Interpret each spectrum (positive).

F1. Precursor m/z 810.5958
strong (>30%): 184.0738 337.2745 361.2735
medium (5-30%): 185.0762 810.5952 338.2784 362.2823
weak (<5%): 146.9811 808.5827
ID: Ion C46H85NO8P+, likely [M+H]+ of C46H84NO8P; structure open. Class: Glycerophospholipids. This scan alone may not settle the call. Estimated probability 0.85. tR 703 s.
Fragment ions: 337.2745 C21H37O3+; 361.2735 C23H37O3+; 810.5952 C46H85NO8P+ (precursor)

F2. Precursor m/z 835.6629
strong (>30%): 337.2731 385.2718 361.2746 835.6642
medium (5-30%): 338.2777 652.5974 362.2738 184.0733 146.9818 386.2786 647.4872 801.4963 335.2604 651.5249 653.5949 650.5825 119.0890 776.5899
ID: A weak lead: SM 42:2;O2, C47H93N2O6P, [M+Na]+. Another ion of the same compound would help confirm this. Estimated probability 0.63. tR 699 s.
Fragment ions: 647.4872 C36H69N2NaO4P+; 776.5899 C44H84NNaO6P+; 835.6642 C47H93N2NaO6P+ (precursor)

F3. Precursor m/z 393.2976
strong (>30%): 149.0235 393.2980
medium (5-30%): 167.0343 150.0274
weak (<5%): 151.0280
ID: Ion C22H42NaO4+, likely [M+Na]+ of C22H42O4; structure open. tR 693 s.

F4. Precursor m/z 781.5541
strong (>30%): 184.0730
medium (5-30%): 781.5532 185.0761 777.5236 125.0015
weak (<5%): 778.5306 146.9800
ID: Likely the lipid PC 36:5 (C44H78NO8P, [M+H]+). What was isolated is the M+1 isotope of that ion. Estimated probability 0.82. tR 746 s.

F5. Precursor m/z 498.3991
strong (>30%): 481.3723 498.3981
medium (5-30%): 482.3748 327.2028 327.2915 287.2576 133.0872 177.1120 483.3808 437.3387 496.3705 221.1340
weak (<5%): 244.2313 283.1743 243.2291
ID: Ion C25H56NO8+, likely [M+NH4]+ of C25H52O8; structure open. Estimated probability 0.89. tR 506 s.
Structure candidates for C25H52O8 [M+NH4]+, most likely first: CCCCCCCCCCCOCCOCCOCCOCCOCCOCCOCCO (50%); something else (50%)
Fragment ions: 133.0872 C6H13O3+; 177.1120 C8H17O4+; 243.2291 C15H31O2+; 283.1743 C12H27O7+; 327.2028 C14H31O8+; 481.3723 C25H53O8+; 498.3981 C25H56NO8+ (precursor)

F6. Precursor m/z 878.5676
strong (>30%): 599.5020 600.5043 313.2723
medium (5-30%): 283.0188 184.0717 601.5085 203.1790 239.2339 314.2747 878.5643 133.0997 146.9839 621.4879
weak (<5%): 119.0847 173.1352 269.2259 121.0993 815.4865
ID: Tentative composition C45H85NO13P+. This scan alone may not settle the call. Estimated probability 0.72. tR 711 s.
Fragment ions: 119.0847 C9H11+; 133.0997 C10H13+; 203.1790 C15H23+; 283.0188 C8H12O9P+; 313.2723 C19H37O3+; 599.5020 C39H67O4+; 878.5643 C45H85NO13P+ (precursor)

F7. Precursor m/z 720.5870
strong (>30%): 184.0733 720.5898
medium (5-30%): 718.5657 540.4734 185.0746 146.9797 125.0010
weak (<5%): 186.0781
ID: Likely the lipid PC O-32:0 (C40H82NO7P, [M+H]+). Estimated probability 0.74. tR 712 s.

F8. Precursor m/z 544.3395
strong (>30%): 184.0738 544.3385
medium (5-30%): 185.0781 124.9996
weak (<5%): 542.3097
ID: A weak lead: LPC 20:4, C28H50NO7P, [M+H]+. Estimated probability 0.53. tR 453 s.

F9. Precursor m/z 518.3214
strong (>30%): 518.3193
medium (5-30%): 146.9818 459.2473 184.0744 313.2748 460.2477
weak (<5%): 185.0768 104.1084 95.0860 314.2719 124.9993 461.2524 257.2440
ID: Likely the lipid LPC 16:0 (C24H50NO7P, [M+Na]+). Estimated probability 0.70. tR 463 s.
Fragment ions: 95.0860 C7H11+; 104.1084 C5H14NO+; 313.2748 C19H37O3+; 459.2473 C21H41NaO7P+; 518.3193 C24H50NNaO7P+ (precursor)

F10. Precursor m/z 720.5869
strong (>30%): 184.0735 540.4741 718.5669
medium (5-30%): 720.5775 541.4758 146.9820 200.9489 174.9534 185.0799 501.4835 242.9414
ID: Likely the lipid PC O-32:0 (C40H82NO7P, [M+H]+). Estimated probability 0.73. tR 701 s.

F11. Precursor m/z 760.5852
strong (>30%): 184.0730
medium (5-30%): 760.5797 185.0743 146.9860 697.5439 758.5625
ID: Ion C42H83NO8P+, likely [M+H]+ of C42H82NO8P; structure open. Class: Glycerophospholipids. Estimated probability 0.90. tR 682 s.

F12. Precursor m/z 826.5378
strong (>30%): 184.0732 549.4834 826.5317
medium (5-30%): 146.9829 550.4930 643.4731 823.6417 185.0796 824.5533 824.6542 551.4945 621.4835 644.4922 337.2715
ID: Tentative composition C46H78NNaO8P+. Another ion of the same compound would help confirm this. Estimated probability 0.89. tR 716 s.

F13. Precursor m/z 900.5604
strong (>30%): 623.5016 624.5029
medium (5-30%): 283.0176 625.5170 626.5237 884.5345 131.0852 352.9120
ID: Tentative composition C47H83NO13P+. Estimated probability 0.81. tR 708 s.
Fragment ions: 131.0852 C10H11+; 884.5345 C46H79NO13P+

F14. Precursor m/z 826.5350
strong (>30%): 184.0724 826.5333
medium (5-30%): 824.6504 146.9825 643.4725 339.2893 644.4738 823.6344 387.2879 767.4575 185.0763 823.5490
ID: Tentative composition C46H78NNaO8P+. Another ion of the same compound would help confirm this. Estimated probability 0.69. tR 732 s.
Fragment ions: 767.4575 C43H69NaO8P+; 826.5333 C46H78NNaO8P+ (precursor)

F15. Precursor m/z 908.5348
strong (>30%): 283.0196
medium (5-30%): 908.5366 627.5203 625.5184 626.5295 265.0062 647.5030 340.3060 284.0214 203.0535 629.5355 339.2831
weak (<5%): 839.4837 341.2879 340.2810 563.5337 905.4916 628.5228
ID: A weak lead: PI 38:5, C47H81O13P, [M+Na]+. What was isolated is the M+1 isotope of that ion. Estimated probability 0.67. tR 717 s.

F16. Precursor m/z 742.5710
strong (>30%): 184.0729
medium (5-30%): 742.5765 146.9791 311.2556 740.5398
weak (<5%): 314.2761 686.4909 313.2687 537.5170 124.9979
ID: Ion C42H81NO7P+, likely [M+H]+ of C42H80NO7P; structure open. This scan alone may not settle the call. Estimated probability 0.78. tR 725 s.
Fragment ions: 311.2556 C19H35O3+; 742.5765 C42H81NO7P+ (precursor)

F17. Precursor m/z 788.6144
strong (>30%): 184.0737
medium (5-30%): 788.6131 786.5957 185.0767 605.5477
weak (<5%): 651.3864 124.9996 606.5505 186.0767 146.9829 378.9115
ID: A weak lead: PC 36:1, C44H86NO8P, [M+H]+. This scan alone may not settle the call. Estimated probability 0.50. tR 683 s.

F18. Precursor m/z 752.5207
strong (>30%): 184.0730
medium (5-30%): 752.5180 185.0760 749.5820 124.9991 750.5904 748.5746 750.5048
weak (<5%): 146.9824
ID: [M+H]+ of PC 34:5, C42H74NO8P. This scan alone may not settle the call. Estimated probability 0.93. tR 702 s.

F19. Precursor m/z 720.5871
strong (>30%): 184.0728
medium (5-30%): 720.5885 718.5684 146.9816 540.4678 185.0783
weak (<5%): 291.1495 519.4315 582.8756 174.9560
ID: Likely the lipid PC O-32:0 (C40H82NO7P, [M+H]+). Estimated probability 0.73. tR 709 s.

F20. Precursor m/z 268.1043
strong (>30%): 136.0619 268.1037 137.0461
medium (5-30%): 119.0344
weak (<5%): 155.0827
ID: [M+H]+ of C10H13N5O4, probably Adenosine, Nc1ncnc2c1ncn2C1OC(CO)C(O)C1O. Estimated probability 0.84. tR 34 s.
Structure candidates for C10H13N5O4 [M+H]+, most likely first: Adenosine, Nc1ncnc2c1ncn2C1OC(CO)C(O)C1O (84%); something else (16%)
Fragment ions: 136.0619 C5H6N5+ protonated adenine; 137.0461 C5H5N4O+; 268.1037 C10H14N5O4+ (precursor)

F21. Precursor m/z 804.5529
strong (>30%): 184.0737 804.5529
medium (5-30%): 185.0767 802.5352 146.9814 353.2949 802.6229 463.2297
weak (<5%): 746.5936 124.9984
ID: Likely the lipid PC 38:7 (C46H78NO8P, [M+H]+). This scan alone may not settle the call. Estimated probability 0.83. tR 741 s.

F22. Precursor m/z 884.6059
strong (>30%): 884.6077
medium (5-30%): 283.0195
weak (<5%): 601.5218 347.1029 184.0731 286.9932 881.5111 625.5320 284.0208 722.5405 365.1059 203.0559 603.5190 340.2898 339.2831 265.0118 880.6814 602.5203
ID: Likely the lipid Hex2Cer 34:1;O2 (C46H87NO13, [M+Na]+). This scan alone may not settle the call. Estimated probability 0.72. tR 722 s.
Fragment ions: 203.0559 C8H11O6+; 339.2831 C19H40NaO3+; 602.5203 C38H68NO4+; 603.5190 C35H71O7+; 884.6077 C46H87NNaO13+ (precursor)

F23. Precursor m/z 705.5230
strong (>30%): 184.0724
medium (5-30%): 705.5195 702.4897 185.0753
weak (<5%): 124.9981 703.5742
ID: A weak lead: PC 30:1, C38H74NO8P, [M+H]+. What was isolated is the M+1 isotope of that ion. Estimated probability 0.55. tR 746 s.

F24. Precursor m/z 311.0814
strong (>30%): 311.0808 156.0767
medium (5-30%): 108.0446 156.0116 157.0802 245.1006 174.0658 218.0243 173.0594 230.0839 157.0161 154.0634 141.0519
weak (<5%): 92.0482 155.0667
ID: [M+H]+ of C12H14N4O4S, probably Sulfadimethoxine, COc1cc(NS(=O)(=O)c2ccc(N)cc2)nc(OC)n1. Class: Benzene and substituted derivatives. Estimated probability 0.78. tR 294 s.
Structure candidates for C12H14N4O4S [M+H]+, most likely first: Sulfadimethoxine, COc1cc(NS(=O)(=O)c2ccc(N)cc2)nc(OC)n1 (78%); sulphamoprine, COc1cc(OC)nc(NS(=O)(=O)c2ccc(N)cc2)n1 (9%); Sulfadoxine, COc1ncnc(NS(=O)(=O)c2ccc(N)cc2)c1OC (5%); something else (8%)
Fragment ions: 92.0482 C6H6N+ (*c1ccc(N)cc1); 108.0446 C6H6NO+; 156.0116 C6H6NO2S+ (*S(=O)(=O)c1ccc(N)cc1); 156.0767 C6H10N3O2+ (*Nc1cc(OC)nc(OC)n1); 174.0658 C9H8N3O+; 218.0243 C6H8N3O4S+ (*S(=O)(=O)Nc1cc(OC)nc(OC)n1); 245.1006 C12H13N4O2+; 311.0808 C12H15N4O4S+ (precursor)

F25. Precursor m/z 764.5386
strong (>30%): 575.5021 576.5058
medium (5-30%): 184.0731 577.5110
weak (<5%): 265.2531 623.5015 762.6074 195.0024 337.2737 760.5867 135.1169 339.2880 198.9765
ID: Tentative composition C40H79NO10P+. Class: Glycerophospholipids. Estimated probability 0.86. tR 739 s.
Fragment ions: 265.2531 C18H33O+; 575.5021 C37H67O4+; 623.5015 C34H72O7P+

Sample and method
Sample origin: Homo sapiens
Instrument: maXis
Preparation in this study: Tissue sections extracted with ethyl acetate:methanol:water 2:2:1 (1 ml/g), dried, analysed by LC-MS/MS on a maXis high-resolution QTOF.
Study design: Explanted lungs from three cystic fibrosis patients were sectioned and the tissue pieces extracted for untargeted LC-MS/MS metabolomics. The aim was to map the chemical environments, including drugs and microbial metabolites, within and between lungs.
Clinical group: cystic fibrosis
Extract: ethyl acetate:methanol:water 2:2:1
Material: lung tissue
Project: Cystic Fibrosis Human lung tissue
